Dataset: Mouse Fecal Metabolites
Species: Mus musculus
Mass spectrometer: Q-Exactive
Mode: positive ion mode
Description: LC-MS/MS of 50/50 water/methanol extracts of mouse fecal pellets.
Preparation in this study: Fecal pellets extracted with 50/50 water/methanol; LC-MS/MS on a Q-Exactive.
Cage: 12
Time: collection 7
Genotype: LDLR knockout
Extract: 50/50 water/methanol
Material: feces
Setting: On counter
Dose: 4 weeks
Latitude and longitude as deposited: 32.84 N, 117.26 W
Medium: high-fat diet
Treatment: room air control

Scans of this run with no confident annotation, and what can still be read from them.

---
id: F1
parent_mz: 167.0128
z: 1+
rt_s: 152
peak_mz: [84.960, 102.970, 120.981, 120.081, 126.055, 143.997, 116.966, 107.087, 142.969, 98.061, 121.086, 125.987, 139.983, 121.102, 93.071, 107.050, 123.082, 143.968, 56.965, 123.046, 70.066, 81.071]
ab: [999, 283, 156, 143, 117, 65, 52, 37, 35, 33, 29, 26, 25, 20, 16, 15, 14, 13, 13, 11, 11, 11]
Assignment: Reads as calcium adduct ion (CaC5H7N2O2+). Estimated probability 0.86.

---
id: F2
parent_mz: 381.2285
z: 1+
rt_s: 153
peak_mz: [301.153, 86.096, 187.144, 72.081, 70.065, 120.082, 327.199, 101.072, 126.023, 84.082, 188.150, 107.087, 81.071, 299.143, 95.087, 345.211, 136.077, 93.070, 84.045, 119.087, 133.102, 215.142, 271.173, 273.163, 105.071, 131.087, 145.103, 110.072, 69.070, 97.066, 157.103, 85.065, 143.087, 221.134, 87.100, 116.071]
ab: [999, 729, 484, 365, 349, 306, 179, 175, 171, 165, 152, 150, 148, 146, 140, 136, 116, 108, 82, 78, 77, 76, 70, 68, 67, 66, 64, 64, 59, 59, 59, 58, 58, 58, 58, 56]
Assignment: Low-mass fragments fit 119.087 C9H11+, 116.071 C5H10NO2+, 107.087 C8H11+, 105.071 C8H9+, 101.072 C4H9N2O+, 95.087 C7H11+, 93.070 C7H9+, 86.096 C5H12N+, 85.065 C5H9O+, 84.082 C5H10N+, 84.045 C4H6NO+, 81.071 C6H9+, 72.081 C4H10N+, 70.065 C4H8N+, 69.070 C5H9+.

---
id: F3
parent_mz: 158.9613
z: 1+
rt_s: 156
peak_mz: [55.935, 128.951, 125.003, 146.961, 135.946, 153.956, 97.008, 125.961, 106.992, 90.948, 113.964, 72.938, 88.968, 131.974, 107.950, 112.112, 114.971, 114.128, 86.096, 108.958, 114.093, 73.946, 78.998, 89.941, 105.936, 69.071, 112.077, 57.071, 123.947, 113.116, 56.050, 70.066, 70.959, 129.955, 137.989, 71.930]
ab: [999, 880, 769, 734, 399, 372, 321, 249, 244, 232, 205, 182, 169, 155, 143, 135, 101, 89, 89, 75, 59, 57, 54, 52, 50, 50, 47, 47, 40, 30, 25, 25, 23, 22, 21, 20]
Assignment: Likely inorganic or metal-containing ion. Estimated probability 0.80.
